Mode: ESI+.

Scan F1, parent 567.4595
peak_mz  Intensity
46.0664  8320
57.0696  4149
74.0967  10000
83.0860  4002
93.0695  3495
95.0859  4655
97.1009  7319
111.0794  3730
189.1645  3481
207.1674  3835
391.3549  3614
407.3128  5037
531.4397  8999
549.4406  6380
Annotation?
Fragments with one fitting formula: 97.1009 C7H13+, 95.0859 C7H11+, 93.0695 C7H9+, 74.0967 C4H12N+, 57.0696 C4H9+. No confident formula. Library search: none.

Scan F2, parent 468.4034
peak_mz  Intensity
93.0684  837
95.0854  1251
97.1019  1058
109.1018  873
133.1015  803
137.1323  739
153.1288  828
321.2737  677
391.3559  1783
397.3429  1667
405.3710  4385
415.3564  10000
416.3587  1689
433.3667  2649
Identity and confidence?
Losses from the precursor: H2O + NH3 to 433.3667. Fragments with one fitting formula: 137.1323 C10H17+, 133.1015 C10H13+, 95.0854 C7H11+. Ranked ion formulas (unconfirmed): C28H54NO4+, score 0.37. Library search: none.

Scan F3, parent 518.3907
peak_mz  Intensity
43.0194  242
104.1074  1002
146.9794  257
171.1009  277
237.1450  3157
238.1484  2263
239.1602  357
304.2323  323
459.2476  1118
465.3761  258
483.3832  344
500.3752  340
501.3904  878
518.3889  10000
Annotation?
Fragments with one fitting formula: 171.1009 C9H15O3+. No confident formula. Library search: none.

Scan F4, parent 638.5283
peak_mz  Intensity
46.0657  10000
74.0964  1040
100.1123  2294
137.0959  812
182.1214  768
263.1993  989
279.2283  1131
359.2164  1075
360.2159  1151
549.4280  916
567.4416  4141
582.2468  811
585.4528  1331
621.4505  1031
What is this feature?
Fragments with one fitting formula: 137.0959 C9H13O+, 100.1123 C6H14N+, 74.0964 C4H12N+. No confident formula. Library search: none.

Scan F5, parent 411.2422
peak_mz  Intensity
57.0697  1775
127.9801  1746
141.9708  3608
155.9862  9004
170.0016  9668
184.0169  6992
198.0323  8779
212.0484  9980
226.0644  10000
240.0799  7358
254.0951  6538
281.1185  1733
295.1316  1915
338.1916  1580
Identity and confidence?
Fragments with one fitting formula: 57.0697 C4H9+. Ranked ion formulas (unconfirmed): C20H35N4O3S+, score 0.29. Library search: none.

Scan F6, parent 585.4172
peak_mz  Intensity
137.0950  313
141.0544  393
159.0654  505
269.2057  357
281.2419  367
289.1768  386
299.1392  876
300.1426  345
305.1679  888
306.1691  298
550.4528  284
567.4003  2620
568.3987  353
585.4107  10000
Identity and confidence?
Fragments with one fitting formula: 159.0654 C7H11O4+, 141.0544 C7H9O3+. No confident formula. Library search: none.

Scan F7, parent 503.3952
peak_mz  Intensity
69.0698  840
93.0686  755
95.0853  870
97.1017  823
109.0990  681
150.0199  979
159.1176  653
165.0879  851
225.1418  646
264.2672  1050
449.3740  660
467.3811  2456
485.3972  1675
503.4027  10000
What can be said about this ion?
Fragments with one fitting formula: 95.0853 C7H11+, 69.0698 C5H9+. No confident formula. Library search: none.

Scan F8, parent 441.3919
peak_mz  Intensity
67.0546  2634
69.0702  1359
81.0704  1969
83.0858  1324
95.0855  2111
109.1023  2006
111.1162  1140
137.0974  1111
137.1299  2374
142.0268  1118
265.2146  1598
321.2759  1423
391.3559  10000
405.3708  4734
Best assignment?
Losses from the precursor: 2 H2O to 405.3708. Fragments with one fitting formula: 95.0855 C7H11+, 83.0858 C6H11+, 69.0702 C5H9+, 67.0546 C5H7+. No confident formula. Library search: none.

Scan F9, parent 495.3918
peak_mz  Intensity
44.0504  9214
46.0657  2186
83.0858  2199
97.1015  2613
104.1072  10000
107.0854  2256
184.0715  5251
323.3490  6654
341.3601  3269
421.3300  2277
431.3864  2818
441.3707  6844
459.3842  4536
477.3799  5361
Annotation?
Losses from the precursor: H2O to 477.3799. Fragments with one fitting formula: 107.0854 C8H11+, 104.1072 C5H14NO+, 83.0858 C6H11+. No confident formula. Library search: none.

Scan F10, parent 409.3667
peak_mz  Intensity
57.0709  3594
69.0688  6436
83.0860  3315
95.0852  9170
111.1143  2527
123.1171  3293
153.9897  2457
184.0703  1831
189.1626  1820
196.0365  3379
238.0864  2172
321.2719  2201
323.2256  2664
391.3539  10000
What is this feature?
Fragments with one fitting formula: 123.1171 C9H15+, 95.0852 C7H11+. No confident formula. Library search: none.

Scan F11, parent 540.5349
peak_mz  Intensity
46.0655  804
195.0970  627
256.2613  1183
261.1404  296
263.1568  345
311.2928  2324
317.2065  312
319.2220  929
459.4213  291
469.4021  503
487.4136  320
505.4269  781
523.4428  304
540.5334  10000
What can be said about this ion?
Best ion formula, uncertain: C34H70NO3+.

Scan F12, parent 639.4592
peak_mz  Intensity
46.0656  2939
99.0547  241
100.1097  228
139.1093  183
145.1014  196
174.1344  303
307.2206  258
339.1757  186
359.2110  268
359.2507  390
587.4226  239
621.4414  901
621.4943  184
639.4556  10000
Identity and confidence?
Fragments with one fitting formula: 174.1344 C6H16N5O+, 145.1014 C11H13+, 99.0547 C4H7N2O+. No confident formula. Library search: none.

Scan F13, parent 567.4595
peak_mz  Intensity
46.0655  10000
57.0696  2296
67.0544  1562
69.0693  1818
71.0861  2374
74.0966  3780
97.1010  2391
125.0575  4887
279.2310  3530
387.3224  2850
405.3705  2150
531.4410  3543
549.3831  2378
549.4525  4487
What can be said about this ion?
Fragments with one fitting formula: 97.1010 C7H13+, 74.0966 C4H12N+, 67.0544 C5H7+, 57.0696 C4H9+, 46.0655 C2H8N+. No confident formula. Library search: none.

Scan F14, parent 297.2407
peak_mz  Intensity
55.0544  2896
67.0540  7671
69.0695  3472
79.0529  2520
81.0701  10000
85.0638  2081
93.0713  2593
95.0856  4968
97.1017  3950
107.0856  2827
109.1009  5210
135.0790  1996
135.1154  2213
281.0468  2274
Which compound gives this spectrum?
Fragments with one fitting formula: 109.1009 C8H13+, 107.0856 C8H11+, 95.0856 C7H11+, 81.0701 C6H9+, 69.0695 C5H9+, 67.0540 C5H7+, 55.0544 C4H7+. No confident formula. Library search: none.

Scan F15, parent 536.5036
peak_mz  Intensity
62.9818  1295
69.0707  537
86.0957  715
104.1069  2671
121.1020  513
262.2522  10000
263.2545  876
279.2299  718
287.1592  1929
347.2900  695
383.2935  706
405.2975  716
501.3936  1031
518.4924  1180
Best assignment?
Likely formula C34H65NO3 ([M+H]+, ion C34H66NO3+). Class: Sphingolipids.
Assigned peaks: m/z 69.0707 C5H9+ | m/z 86.0957 C5H12N+ | m/z 104.1069 C5H14NO+ | m/z 262.2522 C18H32N+ | m/z 518.4924 C34H64NO2+ (loss of H2O)

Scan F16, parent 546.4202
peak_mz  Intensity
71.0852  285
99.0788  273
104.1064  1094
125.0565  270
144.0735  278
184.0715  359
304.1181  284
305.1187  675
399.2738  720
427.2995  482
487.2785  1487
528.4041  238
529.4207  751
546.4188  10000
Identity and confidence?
Fragments with one fitting formula: 104.1064 C5H14NO+, 71.0852 C5H11+. No confident formula. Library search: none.

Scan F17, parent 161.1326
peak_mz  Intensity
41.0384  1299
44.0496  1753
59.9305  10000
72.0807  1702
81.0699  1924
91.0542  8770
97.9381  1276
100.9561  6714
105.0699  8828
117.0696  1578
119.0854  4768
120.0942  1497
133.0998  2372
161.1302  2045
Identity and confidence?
Best ion formula, uncertain: C12H17+.
Assigned peaks: m/z 41.0384 C3H5+ | m/z 81.0699 C6H9+ (loss of C6H8) | m/z 91.0542 C7H7+ (loss of C5H10) | m/z 105.0699 C8H9+ (loss of C4H8) | m/z 117.0696 C9H9+ (loss of C3H8) | m/z 119.0854 C9H11+ (loss of C3H6) | m/z 120.0942 C9H12+•

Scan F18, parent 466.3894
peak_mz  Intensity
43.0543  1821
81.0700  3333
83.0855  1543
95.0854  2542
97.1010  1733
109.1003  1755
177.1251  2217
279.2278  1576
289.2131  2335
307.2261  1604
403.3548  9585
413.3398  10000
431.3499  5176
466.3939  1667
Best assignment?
Likely formula C28H48O4 ([M+NH4]+, ion C28H52NO4+).

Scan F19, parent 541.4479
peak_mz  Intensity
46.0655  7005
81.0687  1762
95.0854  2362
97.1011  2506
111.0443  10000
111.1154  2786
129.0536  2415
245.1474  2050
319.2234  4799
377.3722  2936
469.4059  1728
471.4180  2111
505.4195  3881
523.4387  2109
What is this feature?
Fragments with one fitting formula: 111.0443 C6H7O2+, 97.1011 C7H13+, 95.0854 C7H11+, 46.0655 C2H8N+. No confident formula. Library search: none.

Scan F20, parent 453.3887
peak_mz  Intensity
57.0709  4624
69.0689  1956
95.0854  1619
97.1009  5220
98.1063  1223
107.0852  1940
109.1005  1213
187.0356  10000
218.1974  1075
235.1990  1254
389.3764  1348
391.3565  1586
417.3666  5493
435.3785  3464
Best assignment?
Losses from the precursor: H2O to 435.3785, 2 H2O to 417.3666. Fragments with one fitting formula: 107.0852 C8H11+, 97.1009 C7H13+, 95.0854 C7H11+. No confident formula. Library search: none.

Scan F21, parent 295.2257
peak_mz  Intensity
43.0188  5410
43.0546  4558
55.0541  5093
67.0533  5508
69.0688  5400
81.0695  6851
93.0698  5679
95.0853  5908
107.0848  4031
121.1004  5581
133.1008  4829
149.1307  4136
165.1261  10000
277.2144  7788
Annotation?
Losses from the precursor: H2O to 277.2144. Fragments with one fitting formula: 133.1008 C10H13+, 95.0853 C7H11+, 93.0698 C7H9+, 81.0695 C6H9+, 55.0541 C4H7+, 43.0546 C3H7+. No confident formula. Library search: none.

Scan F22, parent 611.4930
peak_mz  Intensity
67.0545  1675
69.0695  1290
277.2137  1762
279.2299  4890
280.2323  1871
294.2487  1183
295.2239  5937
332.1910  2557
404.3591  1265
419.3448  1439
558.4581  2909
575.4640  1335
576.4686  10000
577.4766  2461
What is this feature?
Fragments with one fitting formula: 69.0695 C5H9+, 67.0545 C5H7+. No confident formula. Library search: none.

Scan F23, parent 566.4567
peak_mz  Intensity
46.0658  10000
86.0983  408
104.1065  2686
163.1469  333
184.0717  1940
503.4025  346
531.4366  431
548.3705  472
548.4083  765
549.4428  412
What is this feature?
Best ion formula, uncertain: C37H60NO3+.
Assigned peaks: m/z 46.0658 C2H8N+ | m/z 104.1065 C5H14NO+

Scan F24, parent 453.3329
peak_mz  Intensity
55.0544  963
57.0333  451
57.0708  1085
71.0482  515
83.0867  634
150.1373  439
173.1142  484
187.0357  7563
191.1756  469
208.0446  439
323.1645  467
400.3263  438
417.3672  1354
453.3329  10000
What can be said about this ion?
Fragments with one fitting formula: 57.0333 C3H5O+, 55.0544 C4H7+. No confident formula. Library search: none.

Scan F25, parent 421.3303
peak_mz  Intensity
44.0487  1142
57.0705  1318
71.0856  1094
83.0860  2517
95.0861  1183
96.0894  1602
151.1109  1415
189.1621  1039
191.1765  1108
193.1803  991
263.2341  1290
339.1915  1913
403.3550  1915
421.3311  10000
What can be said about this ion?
Fragments with one fitting formula: 71.0856 C5H11+. No confident formula. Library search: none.

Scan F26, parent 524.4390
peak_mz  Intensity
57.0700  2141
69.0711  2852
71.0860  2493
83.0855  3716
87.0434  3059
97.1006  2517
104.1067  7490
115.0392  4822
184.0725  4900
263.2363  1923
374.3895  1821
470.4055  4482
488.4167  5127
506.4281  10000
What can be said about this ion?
Losses from the precursor: H2O to 506.4281, 2 H2O to 488.4167. Fragments with one fitting formula: 115.0392 C5H7O3+, 104.1067 C5H14NO+, 97.1006 C7H13+, 83.0855 C6H11+, 57.0700 C4H9+. No confident formula. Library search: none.

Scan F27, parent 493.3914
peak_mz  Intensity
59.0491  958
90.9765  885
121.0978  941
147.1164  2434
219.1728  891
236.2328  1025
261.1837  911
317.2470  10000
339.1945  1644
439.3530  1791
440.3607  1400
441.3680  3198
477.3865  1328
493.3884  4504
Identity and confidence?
Fragments with one fitting formula: 147.1164 C11H15+, 59.0491 C3H7O+. No confident formula. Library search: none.

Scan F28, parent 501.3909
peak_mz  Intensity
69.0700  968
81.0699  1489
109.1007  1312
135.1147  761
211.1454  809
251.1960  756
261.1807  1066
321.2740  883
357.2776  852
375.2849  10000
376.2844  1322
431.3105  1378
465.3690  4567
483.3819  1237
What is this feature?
Losses from the precursor: 2 H2O to 465.3690. Fragments with one fitting formula: 109.1007 C8H13+, 81.0699 C6H9+, 69.0700 C5H9+. Ranked ion formulas (unconfirmed): C27H53N2O6+, score 0.18. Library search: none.

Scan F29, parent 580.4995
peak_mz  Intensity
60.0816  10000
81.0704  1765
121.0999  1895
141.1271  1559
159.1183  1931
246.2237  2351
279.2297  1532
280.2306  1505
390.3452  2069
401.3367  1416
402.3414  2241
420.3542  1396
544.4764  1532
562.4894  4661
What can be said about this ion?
Losses from the precursor: H2O to 562.4894. Fragments with one fitting formula: 141.1271 C9H17O+. No confident formula. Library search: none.

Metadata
Sample origin: Homo sapiens
MS platform: 6545 Q-TOF LC/MS
Title: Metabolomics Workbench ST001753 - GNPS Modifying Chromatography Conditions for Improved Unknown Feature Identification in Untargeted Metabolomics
Keywords: GNPS
Repository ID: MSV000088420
